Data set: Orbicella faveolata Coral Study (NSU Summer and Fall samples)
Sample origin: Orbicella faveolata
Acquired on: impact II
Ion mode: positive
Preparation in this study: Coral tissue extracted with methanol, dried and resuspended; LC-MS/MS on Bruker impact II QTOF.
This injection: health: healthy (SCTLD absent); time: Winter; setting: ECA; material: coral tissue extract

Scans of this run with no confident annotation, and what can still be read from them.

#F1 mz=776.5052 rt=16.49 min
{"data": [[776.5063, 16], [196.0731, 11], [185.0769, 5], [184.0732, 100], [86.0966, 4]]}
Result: Best ion formula, uncertain: C40H75NO11P+. Likely class: Glycerophospholipids.
Candidates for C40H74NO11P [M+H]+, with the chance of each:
CCCCCCCCCCCCCC(=O)OCC(COP(=O)([O-])OCC[N+](C)(C)C)OC(=O)CC=CCC1C(O)CC(O)C1C=CC(O)CCCCC: 0.07
CCCCCCCCCCCCCC(=O)OC(COC(=O)CC=CCC1C(O)CC(O)C1C=CC(O)CCCCC)COP(=O)([O-])OCC[N+](C)(C)C: 0.05
none of these: 0.88
Peak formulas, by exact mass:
196.0731: C6H15NO4P+
776.5063: C40H75NO11P+ precursor

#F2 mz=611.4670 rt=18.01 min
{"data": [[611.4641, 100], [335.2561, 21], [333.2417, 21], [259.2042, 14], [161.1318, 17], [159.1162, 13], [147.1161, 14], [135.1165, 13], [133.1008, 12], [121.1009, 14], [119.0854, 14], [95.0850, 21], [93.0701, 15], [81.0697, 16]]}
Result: Ion formula C39H63O5+; adduct and structure open.
Peak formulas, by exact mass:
81.0697: C6H9+
93.0701: C7H9+
95.0850: C7H11+
119.0854: C9H11+
121.1009: C9H13+
133.1008: C10H13+
135.1165: C10H15+
147.1161: C11H15+
159.1162: C12H15+
161.1318: C12H17+
333.2417: C21H33O3+
611.4641: C39H63O5+ precursor

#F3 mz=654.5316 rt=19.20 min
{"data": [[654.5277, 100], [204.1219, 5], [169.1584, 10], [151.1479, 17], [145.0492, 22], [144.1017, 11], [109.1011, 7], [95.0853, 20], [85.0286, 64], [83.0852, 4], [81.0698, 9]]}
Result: Fragments with one fitting formula: 169.1584 C11H21O+, 151.1479 C11H19+, 144.1017 C7H14NO2+, 109.1011 C8H13+, 95.0853 C7H11+, 85.0286 C4H5O2+, 83.0852 C6H11+, 81.0698 C6H9+.

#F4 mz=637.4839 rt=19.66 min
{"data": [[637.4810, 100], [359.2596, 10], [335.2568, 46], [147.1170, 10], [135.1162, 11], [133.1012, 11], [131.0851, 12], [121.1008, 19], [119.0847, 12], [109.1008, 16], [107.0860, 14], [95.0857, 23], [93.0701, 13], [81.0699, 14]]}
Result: Ion formula C41H65O5+; adduct and structure open. Likely class: Glycerolipids.
Peak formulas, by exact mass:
81.0699: C6H9+
93.0701: C7H9+
95.0857: C7H11+
107.0860: C8H11+
109.1008: C8H13+
119.0847: C9H11+
121.1008: C9H13+
131.0851: C10H11+
133.1012: C10H13+
135.1162: C10H15+
147.1170: C11H15+
637.4810: C41H65O5+ precursor

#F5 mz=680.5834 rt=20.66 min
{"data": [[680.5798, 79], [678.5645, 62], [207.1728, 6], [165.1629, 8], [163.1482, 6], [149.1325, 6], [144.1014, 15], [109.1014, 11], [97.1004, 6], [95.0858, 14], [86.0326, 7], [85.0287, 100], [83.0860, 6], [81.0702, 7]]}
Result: Fragments with one fitting formula: 163.1482 C12H19+, 149.1325 C11H17+, 144.1014 C7H14NO2+, 109.1014 C8H13+, 95.0858 C7H11+, 85.0287 C4H5O2+, 83.0860 C6H11+, 81.0702 C6H9+. Tentative formulas, best first: C41H78NO6+ (81% of fragment height).

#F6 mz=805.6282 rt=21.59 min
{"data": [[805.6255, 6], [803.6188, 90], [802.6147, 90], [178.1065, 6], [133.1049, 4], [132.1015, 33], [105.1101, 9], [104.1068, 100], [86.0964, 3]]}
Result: Best ion formula, uncertain: C47H85N2O8+.

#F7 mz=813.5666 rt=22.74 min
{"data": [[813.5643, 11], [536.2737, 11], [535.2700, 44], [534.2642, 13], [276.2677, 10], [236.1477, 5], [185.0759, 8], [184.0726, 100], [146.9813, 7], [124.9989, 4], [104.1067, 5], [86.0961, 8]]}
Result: Fragments with one fitting formula: 104.1067 C5H14NO+, 86.0961 C5H12N+.

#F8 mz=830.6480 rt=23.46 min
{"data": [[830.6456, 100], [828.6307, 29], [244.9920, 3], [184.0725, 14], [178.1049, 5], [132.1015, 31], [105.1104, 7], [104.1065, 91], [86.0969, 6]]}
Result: Best ion formula, uncertain: C50H88NO8+. Likely class: Glycerolipids.
Peak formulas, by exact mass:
86.0969: C5H12N+
104.1065: C5H14NO+
132.1015: C6H14NO2+
830.6456: C50H88NO8+ precursor
